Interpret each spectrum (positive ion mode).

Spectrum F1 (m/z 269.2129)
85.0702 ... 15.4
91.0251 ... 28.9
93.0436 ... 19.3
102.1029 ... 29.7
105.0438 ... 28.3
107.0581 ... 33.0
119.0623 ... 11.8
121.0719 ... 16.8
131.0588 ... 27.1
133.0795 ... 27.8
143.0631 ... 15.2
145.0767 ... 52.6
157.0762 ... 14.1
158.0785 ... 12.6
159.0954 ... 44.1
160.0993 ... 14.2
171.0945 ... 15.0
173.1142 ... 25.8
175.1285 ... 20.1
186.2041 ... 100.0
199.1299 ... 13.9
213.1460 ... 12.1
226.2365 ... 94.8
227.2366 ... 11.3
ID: No formula scored well. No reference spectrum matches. Retention 11.3 min.

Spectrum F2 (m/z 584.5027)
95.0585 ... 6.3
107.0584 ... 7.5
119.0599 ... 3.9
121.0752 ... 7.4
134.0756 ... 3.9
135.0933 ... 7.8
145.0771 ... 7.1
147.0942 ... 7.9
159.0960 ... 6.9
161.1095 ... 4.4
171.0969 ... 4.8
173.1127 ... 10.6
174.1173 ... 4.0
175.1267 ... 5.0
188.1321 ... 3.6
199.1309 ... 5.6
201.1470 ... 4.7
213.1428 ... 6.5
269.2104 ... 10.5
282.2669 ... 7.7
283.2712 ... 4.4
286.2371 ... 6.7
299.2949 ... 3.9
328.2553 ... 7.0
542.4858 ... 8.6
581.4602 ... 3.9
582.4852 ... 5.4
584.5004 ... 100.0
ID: By mass alone: 119.0599 C7H7N2+. No formula scored well. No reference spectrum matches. Retention 11.3 min.

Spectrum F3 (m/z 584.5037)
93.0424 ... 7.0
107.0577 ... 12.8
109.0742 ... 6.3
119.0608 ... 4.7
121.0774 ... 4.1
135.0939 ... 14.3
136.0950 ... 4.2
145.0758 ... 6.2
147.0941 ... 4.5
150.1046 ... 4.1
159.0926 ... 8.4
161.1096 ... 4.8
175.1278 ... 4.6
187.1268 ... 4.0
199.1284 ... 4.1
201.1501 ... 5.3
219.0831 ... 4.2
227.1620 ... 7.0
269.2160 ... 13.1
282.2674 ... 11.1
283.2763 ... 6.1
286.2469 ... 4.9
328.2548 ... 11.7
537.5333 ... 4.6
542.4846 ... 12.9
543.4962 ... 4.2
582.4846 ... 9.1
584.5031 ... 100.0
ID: By mass alone: 119.0608 C7H7N2+. No formula scored well. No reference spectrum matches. Retention 11.3 min.

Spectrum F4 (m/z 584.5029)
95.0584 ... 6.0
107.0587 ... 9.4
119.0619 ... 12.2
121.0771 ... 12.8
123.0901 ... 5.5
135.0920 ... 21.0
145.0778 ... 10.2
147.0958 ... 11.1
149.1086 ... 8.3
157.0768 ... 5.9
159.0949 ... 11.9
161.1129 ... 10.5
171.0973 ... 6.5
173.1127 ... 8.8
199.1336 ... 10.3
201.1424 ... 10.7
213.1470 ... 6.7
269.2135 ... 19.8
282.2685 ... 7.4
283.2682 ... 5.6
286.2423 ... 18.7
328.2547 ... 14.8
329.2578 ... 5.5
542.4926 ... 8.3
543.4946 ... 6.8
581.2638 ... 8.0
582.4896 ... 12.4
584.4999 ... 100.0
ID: Neutral losses: C2H2O to 542.4926. By mass alone: 135.0920 C8H11N2+. No formula scored well. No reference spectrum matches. Retention 11.9 min.

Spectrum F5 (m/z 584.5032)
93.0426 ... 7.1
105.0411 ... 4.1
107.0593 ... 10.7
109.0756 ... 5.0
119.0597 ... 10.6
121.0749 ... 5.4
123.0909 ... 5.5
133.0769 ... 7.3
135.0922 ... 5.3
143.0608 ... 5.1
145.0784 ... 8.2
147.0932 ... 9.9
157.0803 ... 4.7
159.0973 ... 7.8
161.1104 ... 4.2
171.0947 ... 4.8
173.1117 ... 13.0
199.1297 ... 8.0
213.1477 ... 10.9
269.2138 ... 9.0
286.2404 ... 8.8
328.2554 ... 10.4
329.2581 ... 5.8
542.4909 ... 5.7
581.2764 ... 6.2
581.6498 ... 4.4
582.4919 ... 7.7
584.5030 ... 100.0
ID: Neutral losses: C2H2O to 542.4909. By mass alone: 135.0922 C8H11N2+, 109.0756 C6H9N2+. No formula scored well. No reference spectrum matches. Retention 12.0 min.

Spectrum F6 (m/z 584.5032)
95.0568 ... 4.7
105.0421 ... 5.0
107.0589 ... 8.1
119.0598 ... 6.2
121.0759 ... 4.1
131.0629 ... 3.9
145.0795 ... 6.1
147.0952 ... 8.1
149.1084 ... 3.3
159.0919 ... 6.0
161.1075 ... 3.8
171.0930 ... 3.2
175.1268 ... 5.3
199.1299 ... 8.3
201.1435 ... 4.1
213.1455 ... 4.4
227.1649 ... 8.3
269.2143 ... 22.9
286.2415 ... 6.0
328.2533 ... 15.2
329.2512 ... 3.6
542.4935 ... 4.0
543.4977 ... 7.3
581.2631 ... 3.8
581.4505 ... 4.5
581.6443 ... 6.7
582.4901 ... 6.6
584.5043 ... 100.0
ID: By mass alone: 161.1075 C10H13N2+, 159.0919 C10H11N2+, 119.0598 C7H7N2+. No formula scored well. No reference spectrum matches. Retention 12.0 min.

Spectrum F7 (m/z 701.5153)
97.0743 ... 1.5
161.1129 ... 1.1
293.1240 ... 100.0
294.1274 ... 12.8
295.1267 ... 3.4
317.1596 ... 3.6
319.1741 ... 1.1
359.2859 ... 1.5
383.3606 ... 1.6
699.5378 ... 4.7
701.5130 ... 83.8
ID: Formula candidates: C38H73N2O7S+, score 0.09. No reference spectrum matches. Retention 12.1 min.

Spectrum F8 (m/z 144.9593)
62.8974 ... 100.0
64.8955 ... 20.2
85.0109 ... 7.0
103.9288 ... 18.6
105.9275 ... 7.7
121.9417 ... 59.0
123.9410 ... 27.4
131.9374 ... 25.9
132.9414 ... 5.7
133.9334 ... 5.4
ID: Likely inorganic or metal-containing ion. Confidence 0.80. Retention 12.1 min.

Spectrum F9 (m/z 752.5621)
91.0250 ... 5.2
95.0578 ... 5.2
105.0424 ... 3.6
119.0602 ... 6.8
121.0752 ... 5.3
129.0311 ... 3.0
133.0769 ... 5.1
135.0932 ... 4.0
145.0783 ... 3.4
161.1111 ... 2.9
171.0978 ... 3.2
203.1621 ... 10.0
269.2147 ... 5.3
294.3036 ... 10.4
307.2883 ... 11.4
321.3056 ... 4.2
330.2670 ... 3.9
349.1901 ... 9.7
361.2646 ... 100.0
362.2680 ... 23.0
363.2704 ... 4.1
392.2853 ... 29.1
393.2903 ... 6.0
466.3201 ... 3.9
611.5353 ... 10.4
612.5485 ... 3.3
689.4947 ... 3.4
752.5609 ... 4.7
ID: Ion formula probably C43H79NO7P+. A better scan would help confirm this. Confidence 0.72. Retention 12.1 min.

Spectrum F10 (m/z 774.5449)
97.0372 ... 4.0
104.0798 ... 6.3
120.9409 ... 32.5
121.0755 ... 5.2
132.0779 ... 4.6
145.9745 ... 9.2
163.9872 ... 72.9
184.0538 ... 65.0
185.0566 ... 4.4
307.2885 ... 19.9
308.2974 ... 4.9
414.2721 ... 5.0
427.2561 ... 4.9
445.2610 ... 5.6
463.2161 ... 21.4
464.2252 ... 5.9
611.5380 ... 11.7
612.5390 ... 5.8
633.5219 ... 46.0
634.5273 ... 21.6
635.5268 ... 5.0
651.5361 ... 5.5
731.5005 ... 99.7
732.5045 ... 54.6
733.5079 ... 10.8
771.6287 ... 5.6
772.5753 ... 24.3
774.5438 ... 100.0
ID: Tentatively the lipid PE O-38:5 (C43H78NO7P, [M+Na]+). Another ion of the same compound would help confirm this. Confidence 0.51. Retention 12.2 min.
Peaks: 132.0779 C7H11NNa+ | 731.5005 C41H73NaO7P+ (C2H5N lost) | 732.5045 C41H74NaO7P+• | 774.5438 precursor

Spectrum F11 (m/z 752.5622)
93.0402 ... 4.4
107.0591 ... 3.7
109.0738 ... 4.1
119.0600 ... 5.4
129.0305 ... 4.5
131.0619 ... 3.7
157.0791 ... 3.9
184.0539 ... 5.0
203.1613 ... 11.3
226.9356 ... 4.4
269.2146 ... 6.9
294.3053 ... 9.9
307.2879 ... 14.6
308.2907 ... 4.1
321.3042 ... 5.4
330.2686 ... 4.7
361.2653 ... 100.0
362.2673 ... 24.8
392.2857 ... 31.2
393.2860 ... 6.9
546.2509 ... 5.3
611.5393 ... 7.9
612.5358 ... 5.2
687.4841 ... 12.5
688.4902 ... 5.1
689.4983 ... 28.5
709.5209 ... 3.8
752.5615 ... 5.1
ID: Tentatively the lipid PE O-38:5 (C43H78NO7P, [M+H]+). A better scan would help confirm this. Confidence 0.62. Retention 12.2 min.
Peaks: 129.0305 C2H10O4P+ | 611.5393 C41H71O3+ (C2H8NO4P lost) | 612.5358 C40H70NO3+ (C3H9O4P lost) | 752.5615 precursor

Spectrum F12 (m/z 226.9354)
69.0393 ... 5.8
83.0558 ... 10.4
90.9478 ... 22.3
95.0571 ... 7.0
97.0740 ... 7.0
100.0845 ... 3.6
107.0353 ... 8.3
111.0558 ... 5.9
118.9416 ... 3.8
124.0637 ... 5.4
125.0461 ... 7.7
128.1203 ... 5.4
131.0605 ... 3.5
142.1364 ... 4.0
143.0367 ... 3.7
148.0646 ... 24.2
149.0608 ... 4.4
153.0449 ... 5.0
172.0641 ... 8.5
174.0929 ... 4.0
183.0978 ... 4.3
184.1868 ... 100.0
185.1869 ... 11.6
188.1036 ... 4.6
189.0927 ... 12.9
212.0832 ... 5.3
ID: Likely inorganic or metal-containing ion. A better scan would help confirm this. Confidence 0.78. Retention 12.2 min.

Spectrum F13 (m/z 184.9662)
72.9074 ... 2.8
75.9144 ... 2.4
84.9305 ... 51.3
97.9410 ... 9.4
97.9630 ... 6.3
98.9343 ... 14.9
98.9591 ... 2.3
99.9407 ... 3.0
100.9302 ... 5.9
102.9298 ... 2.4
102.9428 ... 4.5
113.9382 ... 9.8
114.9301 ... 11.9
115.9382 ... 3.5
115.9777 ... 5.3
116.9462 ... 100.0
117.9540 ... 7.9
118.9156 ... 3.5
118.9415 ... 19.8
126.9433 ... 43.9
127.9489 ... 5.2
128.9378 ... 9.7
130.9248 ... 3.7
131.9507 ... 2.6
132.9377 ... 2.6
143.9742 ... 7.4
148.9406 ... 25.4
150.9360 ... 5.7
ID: Likely inorganic or metal-containing ion. Confidence 0.80. Retention 12.3 min.

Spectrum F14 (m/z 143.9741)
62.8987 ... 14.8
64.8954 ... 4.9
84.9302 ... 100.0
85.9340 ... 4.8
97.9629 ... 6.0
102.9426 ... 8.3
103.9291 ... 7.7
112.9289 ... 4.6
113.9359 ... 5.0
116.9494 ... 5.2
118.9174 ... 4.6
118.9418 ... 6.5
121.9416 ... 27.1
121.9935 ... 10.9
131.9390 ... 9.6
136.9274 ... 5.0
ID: Likely inorganic or metal-containing ion. Confidence 0.80. Retention 12.3 min.

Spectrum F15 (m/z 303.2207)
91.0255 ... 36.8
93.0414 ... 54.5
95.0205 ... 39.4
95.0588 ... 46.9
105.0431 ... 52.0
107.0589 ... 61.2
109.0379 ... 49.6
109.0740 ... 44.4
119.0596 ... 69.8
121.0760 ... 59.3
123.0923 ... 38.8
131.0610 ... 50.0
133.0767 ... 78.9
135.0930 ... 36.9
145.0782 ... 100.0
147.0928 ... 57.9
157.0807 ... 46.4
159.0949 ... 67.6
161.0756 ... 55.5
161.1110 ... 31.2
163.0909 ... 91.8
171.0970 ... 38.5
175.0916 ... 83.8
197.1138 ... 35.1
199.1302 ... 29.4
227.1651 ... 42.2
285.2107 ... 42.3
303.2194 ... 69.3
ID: Neutral losses: H2O to 285.2107. No formula scored well. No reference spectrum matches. Retention 12.3 min.

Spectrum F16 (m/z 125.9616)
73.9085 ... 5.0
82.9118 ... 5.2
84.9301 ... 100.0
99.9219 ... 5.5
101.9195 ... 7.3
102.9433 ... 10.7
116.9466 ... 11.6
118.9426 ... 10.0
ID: Likely inorganic or metal-containing ion. Confidence 0.80. Retention 12.4 min.

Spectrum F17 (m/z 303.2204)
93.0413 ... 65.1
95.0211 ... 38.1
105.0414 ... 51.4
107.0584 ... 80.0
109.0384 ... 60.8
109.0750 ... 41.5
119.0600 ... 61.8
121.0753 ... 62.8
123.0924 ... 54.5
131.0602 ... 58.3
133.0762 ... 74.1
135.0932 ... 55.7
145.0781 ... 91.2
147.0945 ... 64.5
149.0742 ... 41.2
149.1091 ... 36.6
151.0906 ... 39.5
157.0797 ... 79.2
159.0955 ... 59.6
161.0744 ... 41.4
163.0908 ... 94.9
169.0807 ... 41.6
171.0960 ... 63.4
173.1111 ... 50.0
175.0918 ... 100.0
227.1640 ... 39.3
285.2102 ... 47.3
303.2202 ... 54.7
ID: Neutral losses: H2O to 285.2102. No formula scored well. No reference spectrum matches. Retention 12.4 min.

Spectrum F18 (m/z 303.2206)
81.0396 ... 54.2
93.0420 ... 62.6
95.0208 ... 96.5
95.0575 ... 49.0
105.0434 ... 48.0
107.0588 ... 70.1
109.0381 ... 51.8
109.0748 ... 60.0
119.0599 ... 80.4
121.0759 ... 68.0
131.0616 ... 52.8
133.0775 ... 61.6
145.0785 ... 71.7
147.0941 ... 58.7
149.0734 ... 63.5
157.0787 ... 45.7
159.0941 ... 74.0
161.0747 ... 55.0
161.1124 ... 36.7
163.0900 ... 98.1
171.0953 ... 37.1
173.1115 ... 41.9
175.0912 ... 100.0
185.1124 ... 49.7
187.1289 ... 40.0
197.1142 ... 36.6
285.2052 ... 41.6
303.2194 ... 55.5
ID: No formula scored well. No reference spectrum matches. Retention 12.4 min.

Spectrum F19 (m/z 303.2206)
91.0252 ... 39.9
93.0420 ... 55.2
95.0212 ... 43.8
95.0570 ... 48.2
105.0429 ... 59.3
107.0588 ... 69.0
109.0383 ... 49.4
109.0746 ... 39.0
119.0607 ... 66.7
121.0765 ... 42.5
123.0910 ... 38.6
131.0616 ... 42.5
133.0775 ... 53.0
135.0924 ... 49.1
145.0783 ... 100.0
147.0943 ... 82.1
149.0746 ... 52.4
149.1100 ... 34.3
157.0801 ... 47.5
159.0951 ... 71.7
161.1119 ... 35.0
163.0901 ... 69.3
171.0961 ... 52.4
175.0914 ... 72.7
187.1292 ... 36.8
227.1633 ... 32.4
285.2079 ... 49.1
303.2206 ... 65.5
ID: No formula scored well. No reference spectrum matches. Retention 12.4 min.

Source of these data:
Sample origin: Sarcophyton trocheliophorum
Instrument: maXis
Study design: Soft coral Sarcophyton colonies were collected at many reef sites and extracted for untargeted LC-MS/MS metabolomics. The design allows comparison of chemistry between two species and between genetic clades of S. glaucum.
Sample: latitude and longitude as deposited: 7.08 N, 134.26 E; material: soft coral tissue, dried; extract: dichloromethane-methanol (1:1); method: C18 reverse phase, ESI positive, maXis
Dataset: Sarcophyton coral samples from Palau
Repository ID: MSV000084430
